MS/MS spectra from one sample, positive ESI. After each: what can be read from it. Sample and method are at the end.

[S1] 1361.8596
MZ: 388.1197 | rel: 13
MZ: 996.7290 | rel: 142
MZ: 997.7332 | rel: 25
MZ: 1158.7799 | rel: 51 | id: C60H113NNaO18+
MZ: 1159.7861 | rel: 12
MZ: 1361.8597 | rel: 999 | id: C68H126N2NaO23+ (precursor)
-> Ion C68H126N2NaO23+, likely [M+Na]+ of C68H126N2O23; structure open. (p = 0.85). Eluted at 61.4 min.
Possible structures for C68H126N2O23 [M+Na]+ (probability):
- Gb4Cer d18:1/24:0, CCCCCCCCCCCCCC=CC(O)C(COC1OC(CO)C(OC2OC(CO)C(OC3OC(CO)C(O)C(OC4OC(CO)C(O)C(O)C4NC(C)=O)C3O)C(O)C2O)C(O)C1O)NC(=O)CCCCCCCCCCCCCCCCCCCCCCC (0.12)
- not listed (0.88)

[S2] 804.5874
MZ: 385.2890 | rel: 267 | id: C29H37+
MZ: 420.3223 | rel: 999
MZ: 420.9347 | rel: 53
MZ: 761.6539 | rel: 61
MZ: 786.6716 | rel: 188
-> Composition C47H83NO7P+; not identified further. This scan alone may not settle the call. (p = 0.98). Eluted at 61.7 min.

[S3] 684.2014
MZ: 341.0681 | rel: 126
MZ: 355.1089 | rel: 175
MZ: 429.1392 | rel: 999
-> Likely siloxane background ion. This scan alone may not settle the call. (p = 0.93). Eluted at 61.5 min.

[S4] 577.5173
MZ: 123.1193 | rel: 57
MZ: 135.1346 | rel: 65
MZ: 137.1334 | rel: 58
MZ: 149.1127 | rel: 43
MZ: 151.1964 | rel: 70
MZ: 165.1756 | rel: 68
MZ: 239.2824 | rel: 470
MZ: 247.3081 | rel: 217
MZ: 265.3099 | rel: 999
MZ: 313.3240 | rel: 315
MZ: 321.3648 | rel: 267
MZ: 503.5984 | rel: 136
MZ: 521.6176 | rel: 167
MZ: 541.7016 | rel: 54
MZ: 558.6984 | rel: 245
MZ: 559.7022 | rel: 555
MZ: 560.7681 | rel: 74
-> Composition C37H69O4+; not identified further. This scan alone may not settle the call. Eluted at 61.9 min.

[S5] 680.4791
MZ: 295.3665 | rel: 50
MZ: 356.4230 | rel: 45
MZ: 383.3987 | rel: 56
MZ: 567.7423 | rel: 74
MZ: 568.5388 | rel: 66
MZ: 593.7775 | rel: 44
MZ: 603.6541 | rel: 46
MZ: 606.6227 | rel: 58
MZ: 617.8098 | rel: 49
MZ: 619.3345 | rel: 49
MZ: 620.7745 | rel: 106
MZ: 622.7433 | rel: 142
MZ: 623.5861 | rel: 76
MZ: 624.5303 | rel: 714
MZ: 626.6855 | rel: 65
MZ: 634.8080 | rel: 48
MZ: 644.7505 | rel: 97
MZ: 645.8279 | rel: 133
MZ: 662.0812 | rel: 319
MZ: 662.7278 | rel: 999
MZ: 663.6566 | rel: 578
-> Ion formula probably C42H67NO4P+. This ion alone may not settle the call. Eluted at 61.6 min.

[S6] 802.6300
MZ: 184.0428 | rel: 999
MZ: 184.9930 | rel: 174
MZ: 662.7468 | rel: 52
MZ: 760.6173 | rel: 342 | id: C43H87NO7P+ loss of C2H2O
MZ: 785.7268 | rel: 103
-> Ion formula probably C45H89NO8P+. (p = 0.51). Eluted at 61.8 min.

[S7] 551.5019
MZ: 95.0853 | rel: 408 | id: C7H11+
MZ: 97.1009 | rel: 135 | id: C7H13+
MZ: 109.1009 | rel: 304 | id: C8H13+
MZ: 111.1164 | rel: 53 | id: C8H15+
MZ: 123.1164 | rel: 178 | id: C9H15+
MZ: 125.1320 | rel: 35 | id: C9H17+
MZ: 137.1320 | rel: 90 | id: C10H17+
MZ: 151.1475 | rel: 37 | id: C11H19+
MZ: 165.1631 | rel: 25 | id: C12H21+
MZ: 221.2255 | rel: 48 | id: C16H29+
MZ: 239.2359 | rel: 273 | id: C16H31O+
MZ: 383.1385 | rel: 18
MZ: 439.2018 | rel: 86
MZ: 495.2637 | rel: 216
MZ: 551.5013 | rel: 999 | id: C35H67O4+ (precursor)
-> Composition C35H67O4+; not identified further. Class: Glycerolipids. (p = 1.00). Eluted at 61.6 min.

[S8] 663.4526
MZ: 439.2017 | rel: 124 | id: C26H32O4P+
MZ: 495.2637 | rel: 999 | id: C30H40O4P+ loss of C12H24
MZ: 551.3264 | rel: 905 | id: C34H48O4P+ loss of C8H16
MZ: 607.3888 | rel: 405 | id: C38H56O4P+ loss of C4H8
MZ: 663.4509 | rel: 110 | id: C42H64O4P+ (precursor)
-> [M+H]+ of C42H63O4P; probably Tris(2,4-di-tert-butylphenyl)phosphate, CC(C)(C)c1ccc(OP(=O)(Oc2ccc(C(C)(C)C)cc2C(C)(C)C)Oc2ccc(C(C)(C)C)cc2C(C)(C)C)c(C(C)(C)C)c1 or a near isomer. Class: Organic phosphoric acids and derivatives. (p = 0.75). Eluted at 61.5 min.
Possible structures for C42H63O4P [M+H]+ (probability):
- Tris(2,4-di-tert-butylphenyl)phosphate, CC(C)(C)c1ccc(OP(=O)(Oc2ccc(C(C)(C)C)cc2C(C)(C)C)Oc2ccc(C(C)(C)C)cc2C(C)(C)C)c(C(C)(C)C)c1 (0.40)
- tris(3,5-ditert-butylphenyl) phosphate, CC(C)(C)c1cc(OP(=O)(Oc2cc(C(C)(C)C)cc(C(C)(C)C)c2)Oc2cc(C(C)(C)C)cc(C(C)(C)C)c2)cc(C(C)(C)C)c1 (0.04)
- not listed (0.56)

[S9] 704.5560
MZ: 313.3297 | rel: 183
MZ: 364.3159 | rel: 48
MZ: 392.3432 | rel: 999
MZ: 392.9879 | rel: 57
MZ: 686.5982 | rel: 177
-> Composition C39H79NO7P+; not identified further. Class: Glycerophospholipids. This scan alone may not settle the call. (p = 0.97). Eluted at 61.5 min.

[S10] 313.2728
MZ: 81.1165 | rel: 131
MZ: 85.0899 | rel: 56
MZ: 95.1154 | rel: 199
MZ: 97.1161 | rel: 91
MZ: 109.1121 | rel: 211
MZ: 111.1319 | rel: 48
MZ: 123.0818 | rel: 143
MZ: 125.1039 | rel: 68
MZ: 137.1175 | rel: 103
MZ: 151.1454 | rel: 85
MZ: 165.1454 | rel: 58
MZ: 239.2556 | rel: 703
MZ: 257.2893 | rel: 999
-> Composition C19H37O3+; not identified further. This scan alone may not settle the call. Some main peaks are unassigned, so the spectrum may be mixed. Eluted at 61.7 min.

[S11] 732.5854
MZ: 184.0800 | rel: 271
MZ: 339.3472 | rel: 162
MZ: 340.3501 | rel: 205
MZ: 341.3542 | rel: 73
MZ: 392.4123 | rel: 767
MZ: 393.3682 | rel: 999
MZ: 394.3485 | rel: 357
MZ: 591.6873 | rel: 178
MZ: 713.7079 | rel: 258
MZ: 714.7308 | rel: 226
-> Composition C41H83NO7P+; not identified further. This scan alone may not settle the call. Eluted at 61.8 min.

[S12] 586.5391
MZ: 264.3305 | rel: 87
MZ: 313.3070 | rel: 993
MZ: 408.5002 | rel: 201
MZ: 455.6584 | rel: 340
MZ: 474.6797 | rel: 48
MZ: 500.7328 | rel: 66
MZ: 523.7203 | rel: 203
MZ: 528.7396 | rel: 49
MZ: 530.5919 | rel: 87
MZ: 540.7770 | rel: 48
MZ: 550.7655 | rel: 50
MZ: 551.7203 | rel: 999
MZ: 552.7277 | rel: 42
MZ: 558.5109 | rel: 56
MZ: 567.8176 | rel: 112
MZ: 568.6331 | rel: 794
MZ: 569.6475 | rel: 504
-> Ion formula probably C35H72NO5+. Eluted at 61.6 min.

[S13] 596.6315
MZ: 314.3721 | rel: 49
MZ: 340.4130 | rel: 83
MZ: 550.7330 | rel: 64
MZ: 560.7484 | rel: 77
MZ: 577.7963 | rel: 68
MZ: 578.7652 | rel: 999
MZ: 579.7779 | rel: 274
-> Ion formula probably C39H82NO2+. This scan alone may not settle the call. Eluted at 61.8 min.

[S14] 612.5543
MZ: 149.0441 | rel: 200 | id: C5H9O5+
MZ: 221.0834 | rel: 303
MZ: 264.2678 | rel: 961 | id: C18H34N+
MZ: 268.2991 | rel: 284 | id: C18H38N+
MZ: 284.2937 | rel: 200 | id: C18H38NO+
MZ: 285.0084 | rel: 239
MZ: 287.0064 | rel: 202
MZ: 296.3300 | rel: 541 | id: C20H42N+
MZ: 324.3614 | rel: 654 | id: C22H46N+
MZ: 352.3923 | rel: 336 | id: C24H50N+
MZ: 355.0686 | rel: 630
MZ: 356.0692 | rel: 324
MZ: 357.0663 | rel: 999
MZ: 398.3980 | rel: 207 | id: C25H52NO2+
MZ: 408.4549 | rel: 231 | id: C28H58N+
MZ: 412.4138 | rel: 346 | id: C26H54NO2+
MZ: 426.4293 | rel: 486 | id: C27H56NO2+ loss of C10H18O3
MZ: 440.4444 | rel: 314 | id: C28H58NO2+ loss of C9H16O3
MZ: 454.4603 | rel: 531 | id: C29H60NO2+ loss of C8H14O3
MZ: 468.4753 | rel: 384 | id: C30H62NO2+ loss of C7H12O3
MZ: 482.4916 | rel: 363 | id: C31H64NO2+ loss of C6H10O3
MZ: 496.5074 | rel: 445 | id: C32H66NO2+ loss of C5H8O3
MZ: 510.5219 | rel: 432 | id: C33H68NO2+ loss of C4H6O3
MZ: 524.5381 | rel: 511 | id: C34H70NO2+ loss of C3H4O3
MZ: 538.5533 | rel: 518 | id: C35H72NO2+ loss of C2H2O3
MZ: 552.5694 | rel: 634
MZ: 566.5854 | rel: 684
MZ: 594.6166 | rel: 851
-> Composition C37H74NO5+; not identified further. (p = 0.93). Eluted at 61.8 min.

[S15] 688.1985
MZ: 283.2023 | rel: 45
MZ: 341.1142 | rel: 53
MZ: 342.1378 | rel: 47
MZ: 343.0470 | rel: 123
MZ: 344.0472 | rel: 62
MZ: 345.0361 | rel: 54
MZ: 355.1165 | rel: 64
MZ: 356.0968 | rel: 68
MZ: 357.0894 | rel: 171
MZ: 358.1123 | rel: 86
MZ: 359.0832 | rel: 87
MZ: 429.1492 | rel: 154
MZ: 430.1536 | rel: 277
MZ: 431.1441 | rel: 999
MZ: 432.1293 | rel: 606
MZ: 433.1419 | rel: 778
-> Formula candidates: C36H34NO13+ (score 0.08, explains 92%). Eluted at 61.6 min.

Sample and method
Organism: Homo sapiens
MS platform: LTQ Orbitrap Velos
Time: 0 h
Material: primary lung fibroblasts
Treatment: mock infection (control)
Method: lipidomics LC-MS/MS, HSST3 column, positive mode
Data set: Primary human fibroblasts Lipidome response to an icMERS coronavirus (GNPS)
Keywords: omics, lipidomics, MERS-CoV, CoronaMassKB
